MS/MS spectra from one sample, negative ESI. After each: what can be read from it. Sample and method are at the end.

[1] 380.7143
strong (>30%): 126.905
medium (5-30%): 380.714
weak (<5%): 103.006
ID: Likely inorganic or metal-containing ion. This scan alone may not settle the call. Retention time: 0.5 min.

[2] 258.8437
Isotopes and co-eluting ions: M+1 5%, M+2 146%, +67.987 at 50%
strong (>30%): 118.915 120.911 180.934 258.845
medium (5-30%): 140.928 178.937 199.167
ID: Likely inorganic or metal-containing ion. This scan alone may not settle the call. Retention time: 0.5 min.

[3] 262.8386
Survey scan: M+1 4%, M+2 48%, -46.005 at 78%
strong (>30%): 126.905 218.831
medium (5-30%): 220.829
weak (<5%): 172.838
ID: Likely inorganic or metal-containing ion. Retention time: 0.5 min.

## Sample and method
Organism: Asparagopsis taxiformis
Acquired on: Bruker timsTOF
Study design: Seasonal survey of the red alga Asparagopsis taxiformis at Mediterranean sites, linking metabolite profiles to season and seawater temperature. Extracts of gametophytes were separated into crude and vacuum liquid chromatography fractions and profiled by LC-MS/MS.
Material: gametophyte thalli
Sampling year: 2022
Time: Summer
Sample metadata: month: 8; temp: 30
Study: Seasonal Signatures in Asparagopsis taxiformis (Rhodophyta) Holobiont: Linking Epiphytic Microbial Communities, Metabolite Profiles, and Bioactivity
Repository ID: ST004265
